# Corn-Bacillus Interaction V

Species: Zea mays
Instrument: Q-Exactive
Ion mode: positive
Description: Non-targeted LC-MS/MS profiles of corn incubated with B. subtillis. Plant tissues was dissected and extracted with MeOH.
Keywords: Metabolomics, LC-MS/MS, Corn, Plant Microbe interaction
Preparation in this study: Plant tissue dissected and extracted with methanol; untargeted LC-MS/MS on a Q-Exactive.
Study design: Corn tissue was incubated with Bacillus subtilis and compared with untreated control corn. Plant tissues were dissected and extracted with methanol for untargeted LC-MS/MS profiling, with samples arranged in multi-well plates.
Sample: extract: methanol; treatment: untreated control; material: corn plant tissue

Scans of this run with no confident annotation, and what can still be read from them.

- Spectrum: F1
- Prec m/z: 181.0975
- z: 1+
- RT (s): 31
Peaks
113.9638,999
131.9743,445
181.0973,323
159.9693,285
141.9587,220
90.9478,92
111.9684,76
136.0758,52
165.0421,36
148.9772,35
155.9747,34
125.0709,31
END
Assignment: Ion formula C9H13N2O2+; adduct and structure open. This ion alone may not settle the call. Much of the strong signal is not assigned to this ion.

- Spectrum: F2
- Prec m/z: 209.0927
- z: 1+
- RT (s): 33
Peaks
209.0929,999 C10H13N2O3+ (precursor)
181.0973,966 C9H13N2O2+ (CO lost)
94.0652,953 C6H8N+ (C4H5NO3 lost)
121.0284,952 C7H5O2+ (C3H8N2O lost)
192.0656,781 C10H10NO3+ (NH3 lost)
146.0601,702 C9H8NO+ (CH5NO2 lost)
149.0599,512 C9H9O2+ (CH4N2O lost)
84.9598,506
136.0757,482 C8H10NO+ (C2H3NO2 lost)
84.0445,458 C4H6NO+ (C6H7NO2 lost)
174.0549,448 C10H8NO2+ (H2O + NH3 lost)
192.1020,378
186.9921,366
120.0458,277
150.0567,263
164.0710,243 C9H10NO2+ (CH3NO lost)
121.0845,212
151.0392,206 C8H7O3+ (C2H6N2 lost)
120.0823,184
167.0727,176
143.9988,172
87.0450,170 C4H7O2+ (C6H6N2O lost)
118.0664,149
98.9763,146
182.1035,139
99.0088,137
205.0052,129
170.0252,126
95.0693,124
167.9794,123
121.0661,117
177.0595,87
161.0145,71
102.9709,66
203.9409,64
125.9872,63
END
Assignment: [M+H]+ of C10H12N2O3; best candidate, uncertain: Kynurenine, Nc1ccccc1C(=O)CC(N)C(=O)O.
Ranked candidates for C10H12N2O3 [M+H]+: 0.58 Kynurenine, Nc1ccccc1C(=O)CC(N)C(=O)O; 0.42 none of these

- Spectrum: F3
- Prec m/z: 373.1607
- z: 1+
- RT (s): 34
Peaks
229.1183,999 C10H17N2O4+ (C6H8O4 lost)
192.0657,754 C10H10NO3+ (C6H15NO5 lost)
183.1129,647 C9H15N2O2+ (C7H10O6 lost)
97.0285,545 C5H5O2+
337.1391,280 C16H21N2O6+ (2 H2O lost)
118.0863,243 C5H12NO2+
307.1281,209 C15H19N2O5+ (CH6O3 lost)
84.0445,157 C4H6NO+
355.1573,149
265.0632,144
220.0604,139
166.0497,133 C8H8NO3+
230.1250,127
195.1156,125
164.0731,122
130.0878,110
193.0714,102
116.0719,102
138.0566,99
86.0974,79 C5H12N+
127.0405,78
373.1565,76 C16H25N2O8+ (precursor)
239.1060,74
184.1183,73
307.0745,73
162.0572,70
338.1474,70
165.1145,69
261.1273,65
308.1344,62
109.0293,37
103.0760,37
325.1454,33
84.0818,31
END
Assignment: Ion formula probably C16H25N2O8+.

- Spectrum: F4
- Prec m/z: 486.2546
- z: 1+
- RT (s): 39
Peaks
245.1131,999 C10H17N2O5+
86.0966,414 C5H12N+
131.1195,163
246.1204,123 C8H16N5O4+
347.0990,52
242.1525,46
416.2123,30
END
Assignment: Likely formula C21H35N5O8 ([M+H]+, ion C21H36N5O8+).
Ranked candidates for C21H35N5O8 [M+H]+: 0.08 CC(C)CC(N)C(=O)NC(CCC(N)=O)C(=O)N1CCCC1C(=O)NC(CCC(=O)O)C(=O)O (in silico); 0.04 CCC(C)C(N)C(=O)NC(CCC(N)=O)C(=O)N1CCCC1C(=O)NC(CCC(=O)O)C(=O)O (in silico); 0.88 none of these

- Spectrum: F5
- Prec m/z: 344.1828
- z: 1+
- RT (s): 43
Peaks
164.0343,999 C8H6NO3+ (C7H20N2O3 lost)
199.1078,594 C9H15N2O3+ (C6H11NO3 lost)
227.1028,555 C10H15N2O4+ (C5H11NO2 lost)
344.1818,297 C15H26N3O6+ (precursor)
229.1186,271 C10H17N2O4+ (C5H9NO2 lost)
165.1122,226 C7H17O4+ (C8H9N3O2 lost)
136.0394,184 C7H6NO2+
182.0447,153 C8H8NO4+ (C7H18N2O2 lost)
103.0754,144 C5H11O2+
183.1129,134 C9H15N2O2+ (C6H11NO4 lost)
165.0380,93
228.1064,86
200.1113,78
86.0966,74 C5H12N+
247.1286,70 C10H19N2O5+ (C5H7NO lost)
116.0707,57 C5H10NO2+
118.0864,57 C5H12NO2+
197.0924,45 C9H13N2O3+ (C6H13NO3 lost)
102.0560,41
230.1245,40
121.0298,39
89.0605,34
133.0875,33
85.0293,31
245.1171,31
326.1769,31
END
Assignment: Ion formula probably C15H26N3O6+.
Ranked candidates for C15H25N3O6 [M+H]+: 0.21 Pro-Glu-Val, CC(C)C(NC(=O)C(CCC(=O)O)NC(=O)C1CCCN1)C(=O)O; 0.79 none of these

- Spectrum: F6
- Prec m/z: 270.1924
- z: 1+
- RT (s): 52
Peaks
270.1922,999 C12H24N5O2+ (precursor)
211.1442,872 C11H19N2O2+ (CH5N3 lost)
183.1493,231 C10H19N2O+ (C2H5N3O lost)
253.1657,143 C12H21N4O2+ (NH3 lost)
212.1477,121
192.9109,99
84.9599,99
183.1130,81 C9H15N2O2+ (C3H9N3 lost)
248.9003,74
266.9112,72
210.9245,63
98.0612,54
229.1218,51
118.0874,42
220.9088,34
228.9158,33
210.1623,30
END
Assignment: Likely formula C12H23N5O2 ([M+H]+, ion C12H24N5O2+). This scan alone may not settle the call.
Ranked candidates for C12H23N5O2 [M+H]+: 0.21 cyclo(L-Leu-Arg), CC(C)CC1NC(=O)C(CCCNC(=N)N)NC1=O; 0.03 CCC(C)C1NC(=O)C(CCCNC(=N)N)NC1=O (in silico); 0.76 none of these

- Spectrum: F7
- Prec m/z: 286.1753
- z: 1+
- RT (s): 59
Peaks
116.0707,999 C5H10NO2+ (C8H14N2O2 lost)
143.1181,577 C7H15N2O+ (C6H9NO3 lost)
127.0867,517 C6H11N2O+ (C7H13NO3 lost)
155.0837,338
130.0514,321
171.1153,190
240.9130,181
211.1113,159
84.0450,155 C4H6NO+
114.0924,93
147.0783,88
86.0970,86 C5H12N+
229.1577,82
144.1030,74 C7H14NO2+ (C6H10N2O2 lost)
270.1482,71
128.0717,63
199.0391,61
84.9606,60
144.1222,46
134.0813,46 C5H12NO3+ (C8H12N2O lost)
263.9752,40
185.0448,39
117.0741,39
118.0871,39
END
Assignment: Likely formula C13H23N3O4 ([M+H]+, ion C13H24N3O4+). This scan alone may not settle the call.
Ranked candidates for C13H23N3O4 [M+H]+: 0.18 Gly-Pro-Leu, CC(C)CC(NC(=O)C1CCCN1C(=O)CN)C(=O)O; 0.15 Gly-Pro-Ile, CCC(C)C(NC(=O)C1CCCN1C(=O)CN)C(=O)O; 0.67 none of these

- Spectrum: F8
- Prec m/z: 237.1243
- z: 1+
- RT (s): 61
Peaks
166.0863,999 C9H12NO2+ (C3H5NO lost)
120.0808,858 C8H10N+ (C4H7NO3 lost)
213.9234,203
192.0691,120
192.1050,107
196.0628,103
89.0606,100
121.0856,98
167.0908,82
172.9544,81
84.9602,79
177.0563,49
90.9773,48
142.0512,46
191.1206,42
146.0979,39
131.0502,39
231.9341,30
END
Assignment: Likely formula C12H16N2O3 ([M+H]+, ion C12H17N2O3+). This scan alone may not settle the call.
Ranked candidates for C12H16N2O3 [M+H]+: 0.37 Ala-phe, CC(N)C(=O)NC(Cc1ccccc1)C(=O)O; 0.19 beta-Ala-Phe, NCCC(=O)NC(Cc1ccccc1)C(=O)O; 0.04 2-(ethylcarbamoylamino)-3-phenylpropanoic acid, CCNC(=O)NC(Cc1ccccc1)C(=O)O; 0.40 none of these

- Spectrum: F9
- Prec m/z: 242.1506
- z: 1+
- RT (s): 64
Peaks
197.1284,999 C10H17N2O2+ (CH3NO lost)
225.1235,804 C11H17N2O3+ (NH3 lost)
86.0965,662 C5H12N+ (C6H8N2O3 lost)
84.0446,356 C4H6NO+ (C7H14N2O2 lost)
129.0659,338 C5H9N2O2+ (C6H11NO lost)
198.1322,118
226.1259,117
212.0585,65
141.0019,51
141.0671,50
220.9071,36
193.1408,30
END
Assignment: Tentatively CC(C)CC1NC(=O)C(CCC(N)=O)NC1=O or a related isomer (C11H19N3O3, [M+H]+).
Ranked candidates for C11H19N3O3 [M+H]+: 0.62 CC(C)CC1NC(=O)C(CCC(N)=O)NC1=O; 0.03 3-(5-butan-2-yl-3,6-dioxopiperazin-2-yl)propanamide, CCC(C)C1NC(=O)C(CCC(N)=O)NC1=O (in silico); 0.35 none of these

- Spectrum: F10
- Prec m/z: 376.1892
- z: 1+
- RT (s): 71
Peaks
233.1285,999 C13H17N2O2+ (C6H9NO3 lost)
261.1228,366 C14H17N2O3+ (C5H9NO2 lost)
86.0973,317 C5H12N+
116.0720,306
136.0774,227
171.1154,218
232.9308,108
205.1212,105 C11H15N3O+•
279.1365,79
157.0987,79
129.1032,79 C6H13N2O+
213.0759,72 C10H13O5+ (C9H13N3 lost)
234.1349,66 C10H20NO5+ (C9H6N2 lost)
140.0480,61
84.0450,60 C4H6NO+
355.1988,59
250.9425,58
102.0560,57
127.0407,57
313.2683,56
269.7806,56
232.9090,54
333.8705,54
116.1165,53
135.0454,51
314.1578,49
END
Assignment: Tentatively Pro-Tyr-Pro, O=C(NC(Cc1ccc(O)cc1)C(=O)N1CCCC1C(=O)O)C1CCCN1 or a related isomer (C19H25N3O5, [M+H]+). This scan alone may not settle the call.
Ranked candidates for C19H25N3O5 [M+H]+: 0.66 Pro-Tyr-Pro, O=C(NC(Cc1ccc(O)cc1)C(=O)N1CCCC1C(=O)O)C1CCCN1; 0.34 none of these

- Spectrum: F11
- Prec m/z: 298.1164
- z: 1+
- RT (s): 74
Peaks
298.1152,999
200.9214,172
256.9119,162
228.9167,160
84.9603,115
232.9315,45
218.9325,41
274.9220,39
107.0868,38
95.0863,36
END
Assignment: Ion formula C14H17N3NaO3+; adduct and structure open. This ion alone may not settle the call.

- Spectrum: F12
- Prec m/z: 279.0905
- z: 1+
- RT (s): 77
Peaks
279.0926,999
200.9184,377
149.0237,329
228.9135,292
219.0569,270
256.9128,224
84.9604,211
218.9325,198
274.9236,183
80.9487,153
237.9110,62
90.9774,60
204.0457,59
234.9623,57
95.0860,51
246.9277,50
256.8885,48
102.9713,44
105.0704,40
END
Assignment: By mass alone: 105.0704 C8H9+, 95.0860 C7H11+. Formula: undetermined. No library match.

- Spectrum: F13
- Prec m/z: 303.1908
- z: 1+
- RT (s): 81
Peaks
158.1177,999 C8H16NO2+ (C6H11NO3 lost)
112.1121,221 C7H14N+ (C7H13NO5 lost)
86.0965,144 C5H12N+
159.1232,125
257.1893,80
111.1180,76
84.9604,42
256.8849,41
90.9774,36
245.1311,33
END
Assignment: Ion formula probably C14H27N2O5+.

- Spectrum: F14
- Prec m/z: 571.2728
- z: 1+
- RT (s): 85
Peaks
187.1078,999 C8H15N2O3+
268.0929,357 C11H14N3O5+
286.1077,146
367.1676,145
188.1142,76 C6H14N5O2+
368.1697,65
185.0574,45 C8H5N6+
240.1005,44
553.8984,36
328.7098,32
318.9502,31
END
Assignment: Likely formula C24H38N6O10 ([M+H]+, ion C24H39N6O10+).

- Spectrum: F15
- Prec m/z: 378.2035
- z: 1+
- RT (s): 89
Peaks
136.0758,999 C8H10NO+
116.0706,922 C5H10NO2+
235.1442,672 C13H19N2O2+ (C6H9NO3 lost)
263.1436,185
112.0882,172
158.9982,100
177.0094,60
137.0810,59
236.1492,51
98.9761,34
120.0817,31
END
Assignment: Tentatively Tyr-Val-Pro, CC(C)C(NC(=O)C(N)Cc1ccc(O)cc1)C(=O)N1CCCC1C(=O)O or a related isomer (C19H27N3O5, [M+H]+). Class: Carboxylic acids and derivatives.
Ranked candidates for C19H27N3O5 [M+H]+: 0.68 Tyr-Val-Pro, CC(C)C(NC(=O)C(N)Cc1ccc(O)cc1)C(=O)N1CCCC1C(=O)O; 0.12 Val-Tyr-Pro, CC(C)C(N)C(=O)NC(Cc1ccc(O)cc1)C(=O)N1CCCC1C(=O)O; 0.20 none of these

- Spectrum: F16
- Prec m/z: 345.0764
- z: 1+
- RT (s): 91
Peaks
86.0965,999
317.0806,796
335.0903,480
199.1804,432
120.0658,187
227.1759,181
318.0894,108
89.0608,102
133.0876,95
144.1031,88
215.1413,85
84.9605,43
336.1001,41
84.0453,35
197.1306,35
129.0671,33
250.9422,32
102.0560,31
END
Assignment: Precursor loses CO to 317.0806. By mass alone: 120.0658 C4H10NO3+, 86.0965 C5H12N+. Often a marker: 86.0965 (leucine or isoleucine immonium); isomers are possible. Formula: undetermined. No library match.
